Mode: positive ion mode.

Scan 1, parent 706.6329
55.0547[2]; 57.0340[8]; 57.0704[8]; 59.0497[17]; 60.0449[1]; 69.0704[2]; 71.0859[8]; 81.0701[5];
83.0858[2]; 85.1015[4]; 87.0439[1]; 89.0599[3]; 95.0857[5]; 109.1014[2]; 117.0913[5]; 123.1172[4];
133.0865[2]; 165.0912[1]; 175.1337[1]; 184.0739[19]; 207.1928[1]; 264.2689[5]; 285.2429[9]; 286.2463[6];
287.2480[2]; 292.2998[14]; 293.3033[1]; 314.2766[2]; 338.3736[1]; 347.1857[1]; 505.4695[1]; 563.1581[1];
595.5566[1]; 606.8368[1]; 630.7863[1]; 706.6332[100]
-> Low-mass fragments fit 133.0865 C6H13O3+, 123.1172 C9H15+, 117.0913 C6H13O2+, 109.1014 C8H13+, 95.0857 C7H11+, 89.0599 C4H9O2+, 87.0439 C4H7O2+, 85.1015 C6H13+, 83.0858 C6H11+, 81.0701 C6H9+, 71.0859 C5H11+, 69.0704 C5H9+, 60.0449 C2H6NO+, 59.0497 C3H7O+, 57.0704 C4H9+, 57.0340 C3H5O+, 55.0547 C4H7+. Eluted at 7.4 min.

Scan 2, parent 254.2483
55.0548[7] C4H7+; 57.0704[14] C4H9+; 60.0450[19] C2H6NO+; 64.0163[2]; 69.0703[24] C5H9+; 70.0736[1]; 71.0859[6] C5H11+; 72.0812[4] C4H10N+;
81.0703[2]; 83.0858[21] C6H11+; 84.0892[1]; 84.9599[1]; 85.1015[5] C6H13+; 86.0967[2]; 89.0598[1]; 95.0857[1];
97.1015[14] C7H13+; 98.1047[1]; 109.1016[1]; 111.1173[11] C8H15+; 112.1205[1]; 113.9641[3]; 116.9723[5]; 125.1331[8] C9H17+;
131.9749[1]; 132.9034[1]; 139.1488[1]; 139.9886[2]; 152.0709[1]; 155.9754[2]; 195.2117[3] C14H27+ (loss of C2H5NO); 209.1292[1];
211.1451[2]; 212.2381[39] C14H30N+ (loss of C2H2O); 213.2413[5]; 254.2484[100] C16H32NO+ (precursor)
-> Ion C16H32NO+, likely [M+H]+ of C16H31NO; structure open. Eluted at 7.8 min.

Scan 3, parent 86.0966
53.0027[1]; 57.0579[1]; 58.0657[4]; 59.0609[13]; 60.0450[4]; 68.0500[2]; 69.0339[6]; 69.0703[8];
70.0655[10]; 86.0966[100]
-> The ion is C5H12N+. Possibly formed in the source. Eluted at 7.8 min.

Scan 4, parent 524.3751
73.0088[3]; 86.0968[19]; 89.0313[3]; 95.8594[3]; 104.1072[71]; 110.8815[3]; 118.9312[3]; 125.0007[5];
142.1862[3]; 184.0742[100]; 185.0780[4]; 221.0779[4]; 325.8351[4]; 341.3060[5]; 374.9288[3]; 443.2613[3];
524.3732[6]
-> Low-mass fragments fit 104.1072 C5H14NO+, 86.0968 C5H12N+. Ranked ion formulas (unconfirmed): C33H50NO4+, score 0.48. Eluted at 8.8 min.

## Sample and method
Sample origin: Mus musculus
Mass spectrometer: Q-Exactive
This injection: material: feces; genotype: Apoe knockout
Study: ApoEKO IHC mousegut
MassIVE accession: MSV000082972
